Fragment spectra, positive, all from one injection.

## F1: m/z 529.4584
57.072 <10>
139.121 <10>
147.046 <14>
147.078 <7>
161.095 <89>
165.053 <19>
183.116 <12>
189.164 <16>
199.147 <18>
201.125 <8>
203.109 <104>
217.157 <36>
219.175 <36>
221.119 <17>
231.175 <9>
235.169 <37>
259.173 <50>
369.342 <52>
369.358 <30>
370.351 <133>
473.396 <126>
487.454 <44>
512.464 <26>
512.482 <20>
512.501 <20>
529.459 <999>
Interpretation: Tentative composition C35H61O3+. This scan alone may not settle the call. It comes off at 7.4 min.

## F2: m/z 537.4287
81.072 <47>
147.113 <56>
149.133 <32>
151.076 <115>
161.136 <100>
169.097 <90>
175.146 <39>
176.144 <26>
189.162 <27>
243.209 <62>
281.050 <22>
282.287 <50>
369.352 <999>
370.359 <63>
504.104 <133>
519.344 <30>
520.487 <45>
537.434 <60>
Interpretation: Tentative composition C34H58NaO3+. (p = 0.59). It comes off at 7.4 min.
Annotated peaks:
  m/z 537.434 C34H58NaO3+ precursor
  m/z 151.076 C9H11O2+

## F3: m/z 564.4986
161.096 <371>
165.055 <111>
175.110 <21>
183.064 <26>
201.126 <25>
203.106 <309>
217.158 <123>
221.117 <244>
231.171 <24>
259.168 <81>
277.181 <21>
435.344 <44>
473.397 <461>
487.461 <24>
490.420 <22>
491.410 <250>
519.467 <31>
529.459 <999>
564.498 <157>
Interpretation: C35H66NO4+; most likely C35H62O4 as [M+NH4]+. No structure assigned. It comes off at 7.4 min.

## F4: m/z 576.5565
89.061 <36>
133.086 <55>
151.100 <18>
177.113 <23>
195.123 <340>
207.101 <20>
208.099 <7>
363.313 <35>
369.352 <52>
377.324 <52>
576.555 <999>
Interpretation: C34H74NO5+; most likely C34H70O5 as [M+NH4]+. No structure assigned. (p = 0.74). It comes off at 7.5 min.
Ranked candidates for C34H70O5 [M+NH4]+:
  0.16 CCCCCCCCCCCCCCCCCCCCCCCCCCOCCOCCOCCOCCO (in silico)
  0.06 CCCCCCCCCCCCCOCCOCCOCCOCCOCCCCCCCCCCCCC
  0.78 other
Annotated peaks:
  m/z 576.555 C34H74NO5+ precursor
  m/z 377.324 C21H45O5+
  m/z 363.313 C20H43O5+
  m/z 195.123 C8H19O5+

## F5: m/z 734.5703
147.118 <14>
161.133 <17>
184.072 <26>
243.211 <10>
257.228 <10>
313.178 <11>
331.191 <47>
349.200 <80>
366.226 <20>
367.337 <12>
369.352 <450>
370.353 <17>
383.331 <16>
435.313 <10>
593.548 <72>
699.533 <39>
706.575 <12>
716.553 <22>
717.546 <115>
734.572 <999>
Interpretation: Precursor loses NH3 to 717.546. Ranked ion formulas (unconfirmed): C40H81NO8P+ (score 0.53, explains 92%); C47H76NO5+ (score 0.45, explains 86%). If right, neutral C40H80NO8P, [M+H]+. Under C40H81NO8P+: assigned ions: 717.546 C40H78O8P+, 699.533 C40H76O7P+, 593.548 C38H73O4+, 369.352 C27H45+, 366.226 C20H32NO5+, 349.200 C20H29O5+, 331.191 C20H27O4+, 184.072 C5H15NO4P+. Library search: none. It comes off at 7.6 min.

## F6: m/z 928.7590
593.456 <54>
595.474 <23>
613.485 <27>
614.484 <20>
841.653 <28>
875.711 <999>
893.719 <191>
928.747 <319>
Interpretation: Tentative composition C57H102NO8+. It comes off at 7.6 min.
Annotated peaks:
  m/z 893.719 C57H97O7+ (H2O + NH3 lost)
  m/z 875.711 C57H95O6+ (2 H2O + NH3 lost)

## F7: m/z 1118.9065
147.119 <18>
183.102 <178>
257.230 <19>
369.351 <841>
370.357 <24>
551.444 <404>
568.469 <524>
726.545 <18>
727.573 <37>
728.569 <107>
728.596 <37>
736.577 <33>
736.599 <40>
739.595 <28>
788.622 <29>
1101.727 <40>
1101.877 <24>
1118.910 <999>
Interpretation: Tentative composition C74H120NO6+. Another ion of the same compound would help confirm this. It comes off at 7.6 min.

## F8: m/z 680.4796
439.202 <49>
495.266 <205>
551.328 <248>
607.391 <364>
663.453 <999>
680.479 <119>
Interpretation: Likely Tris(2,4-di-tert-butylphenyl)phosphate, CC(C)(C)c1ccc(OP(=O)(Oc2ccc(C(C)(C)C)cc2C(C)(C)C)Oc2ccc(C(C)(C)C)cc2C(C)(C)C)c(C(C)(C)C)c1 or a close isomer (C42H63O4P, [M+NH4]+). Class: Organic phosphoric acids and derivatives. (p = 0.78). It comes off at 7.6 min.
Ranked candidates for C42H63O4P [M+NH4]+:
  0.36 Tris(2,4-di-tert-butylphenyl)phosphate, CC(C)(C)c1ccc(OP(=O)(Oc2ccc(C(C)(C)C)cc2C(C)(C)C)Oc2ccc(C(C)(C)C)cc2C(C)(C)C)c(C(C)(C)C)c1
  0.04 tris(3,5-ditert-butylphenyl) phosphate, CC(C)(C)c1cc(OP(=O)(Oc2cc(C(C)(C)C)cc(C(C)(C)C)c2)Oc2cc(C(C)(C)C)cc(C(C)(C)C)c2)cc(C(C)(C)C)c1
  0.60 other
Annotated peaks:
  m/z 680.479 C42H67NO4P+ precursor
  m/z 663.453 C42H64O4P+ (NH3 lost)
  m/z 607.391 C38H56O4P+ (C4H11N lost)
  m/z 551.328 C34H48O4P+
  m/z 495.266 C30H40O4P+
  m/z 439.202 C26H32O4P+

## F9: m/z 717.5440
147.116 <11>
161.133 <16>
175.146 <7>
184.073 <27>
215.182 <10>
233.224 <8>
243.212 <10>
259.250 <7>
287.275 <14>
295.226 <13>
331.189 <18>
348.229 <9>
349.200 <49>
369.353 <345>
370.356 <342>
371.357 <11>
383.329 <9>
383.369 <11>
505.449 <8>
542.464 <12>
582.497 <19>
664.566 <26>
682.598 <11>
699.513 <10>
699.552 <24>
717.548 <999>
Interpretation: C45H74NaO5+; most likely C45H74O5 as [M+Na]+. No structure assigned. Class: Steroids and steroid derivatives. Another ion of the same compound would help confirm this. (p = 0.76). It comes off at 7.6 min.
Annotated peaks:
  m/z 717.548 C45H74NaO5+ precursor
  m/z 369.353 C27H45+
  m/z 331.189 C18H28NaO4+
  m/z 287.275 C21H35+
  m/z 161.133 C12H17+

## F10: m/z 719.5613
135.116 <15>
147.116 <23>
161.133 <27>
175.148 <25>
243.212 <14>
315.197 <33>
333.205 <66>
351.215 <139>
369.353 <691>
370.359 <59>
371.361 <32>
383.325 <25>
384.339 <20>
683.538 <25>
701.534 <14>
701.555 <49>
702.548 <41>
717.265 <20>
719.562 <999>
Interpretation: C47H75O5+; most likely C47H74O5 as [M+H]+. No structure assigned. Class: Steroids and steroid derivatives. (p = 0.84). It comes off at 7.6 min.
Annotated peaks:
  m/z 719.562 C47H75O5+ precursor
  m/z 701.555 C47H73O4+ (H2O lost)
  m/z 369.353 C27H45+
  m/z 351.215 C20H31O5+
  m/z 333.205 C20H29O4+
  m/z 315.197 C20H27O3+

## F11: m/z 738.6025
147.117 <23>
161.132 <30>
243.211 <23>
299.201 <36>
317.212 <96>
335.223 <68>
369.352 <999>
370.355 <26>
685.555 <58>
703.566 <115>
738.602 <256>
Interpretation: [M+NH4]+ of C47H76O5; a weak lead is CCCCCC(O)C=CC1C(O)CC(=O)C1CC=CCCCC(=O)OC1CCC2(C)C(=CCC3C2CCC2(C)C(C(C)CCCC(C)C)CCC32)C1 or something close to it. Class: Steroids and steroid derivatives. (p = 0.51). It comes off at 7.6 min.
Ranked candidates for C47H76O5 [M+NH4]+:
  0.30 CCCCCC(O)C=CC1C(O)CC(=O)C1CC=CCCCC(=O)OC1CCC2(C)C(=CCC3C2CCC2(C)C(C(C)CCCC(C)C)CCC32)C1
  0.70 other
Annotated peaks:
  m/z 738.602 C47H80NO5+ precursor
  m/z 703.566 C47H75O4+ (H2O + NH3 lost)
  m/z 685.555 C47H73O3+ (2 H2O + NH3 lost)
  m/z 369.352 C27H45+
  m/z 335.223 C20H31O4+
  m/z 317.212 C20H29O3+

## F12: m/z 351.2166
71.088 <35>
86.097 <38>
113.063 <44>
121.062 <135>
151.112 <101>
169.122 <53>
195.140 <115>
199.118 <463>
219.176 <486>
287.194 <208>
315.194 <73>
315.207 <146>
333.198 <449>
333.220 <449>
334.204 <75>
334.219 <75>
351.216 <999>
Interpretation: The ion is C20H31O5+. This scan alone may not settle the call. It comes off at 7.6 min.

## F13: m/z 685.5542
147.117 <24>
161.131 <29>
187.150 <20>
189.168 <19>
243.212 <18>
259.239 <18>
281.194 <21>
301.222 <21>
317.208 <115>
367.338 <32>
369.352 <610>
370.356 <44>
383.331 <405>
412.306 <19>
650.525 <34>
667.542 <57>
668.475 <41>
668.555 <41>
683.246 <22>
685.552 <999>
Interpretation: Tentative composition C47H73O3+. Another ion of the same compound would help confirm this. (p = 0.58). It comes off at 7.7 min.
Annotated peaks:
  m/z 685.552 C47H73O3+ precursor
  m/z 667.542 C47H71O2+ (H2O lost)
  m/z 383.331 C27H43O+
  m/z 369.352 C27H45+
  m/z 367.338 C27H43+
  m/z 147.117 C11H15+

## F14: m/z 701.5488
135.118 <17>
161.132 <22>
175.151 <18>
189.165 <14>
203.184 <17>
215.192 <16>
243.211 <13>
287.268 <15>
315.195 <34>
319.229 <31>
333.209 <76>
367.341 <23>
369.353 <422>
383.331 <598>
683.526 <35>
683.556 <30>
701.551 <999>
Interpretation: Tentative composition C47H73O4+. Class: Steroids and steroid derivatives. This scan alone may not settle the call. (p = 0.85). It comes off at 7.7 min.
Annotated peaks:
  m/z 701.551 C47H73O4+ precursor
  m/z 383.331 C27H43O+
  m/z 369.353 C27H45+
  m/z 315.195 C20H27O3+

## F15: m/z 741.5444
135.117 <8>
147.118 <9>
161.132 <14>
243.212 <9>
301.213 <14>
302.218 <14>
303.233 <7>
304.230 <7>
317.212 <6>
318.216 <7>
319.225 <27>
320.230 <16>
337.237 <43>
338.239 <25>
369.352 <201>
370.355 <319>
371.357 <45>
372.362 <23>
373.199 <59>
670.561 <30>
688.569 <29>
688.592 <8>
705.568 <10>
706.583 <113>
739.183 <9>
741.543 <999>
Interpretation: C47H74NaO5+; most likely C47H74O5 as [M+Na]+. No structure assigned. Class: Steroids and steroid derivatives. Another ion of the same compound would help confirm this. (p = 0.84). It comes off at 7.7 min.
Annotated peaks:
  m/z 741.543 C47H74NaO5+ precursor
  m/z 373.199 C20H30NaO5+
  m/z 319.225 C18H32NaO3+
  m/z 301.213 C18H30NaO2+
  m/z 161.132 C12H17+

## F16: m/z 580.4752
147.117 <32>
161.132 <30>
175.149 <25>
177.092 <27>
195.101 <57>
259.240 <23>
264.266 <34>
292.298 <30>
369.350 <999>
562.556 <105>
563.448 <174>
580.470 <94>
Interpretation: [M+NH4]+ of C38H58O3; a weak lead is CCCCOc1ccc(C(=O)OC2CCC3(C)C(=CCC4C3CCC3(C)C(C(C)CCCC(C)C)CCC43)C2)cc1 or something close to it. Class: Steroids and steroid derivatives. (p = 0.51). It comes off at 7.7 min.
Ranked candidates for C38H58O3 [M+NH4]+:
  0.38 CCCCOc1ccc(C(=O)OC2CCC3(C)C(=CCC4C3CCC3(C)C(C(C)CCCC(C)C)CCC43)C2)cc1
  0.07 CC(C)CCCC(C)C1CCC2C3CC=C4CC(OC(=O)c5ccccc5CCCCO)CCC4(C)C3CCC12C
  0.55 other
Annotated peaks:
  m/z 580.470 C38H62NO3+ precursor
  m/z 563.448 C38H59O3+ (NH3 lost)
  m/z 369.350 C27H45+
  m/z 195.101 C11H15O3+

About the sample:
Sample origin: Rattus norvegicus
Method: reversed phase LC-QTOF
Material: plasma
Genotype: low capacity runner
Treatment: caloric restriction 40%
Time: 52 weeks of diet
Feeding state: Fast
Data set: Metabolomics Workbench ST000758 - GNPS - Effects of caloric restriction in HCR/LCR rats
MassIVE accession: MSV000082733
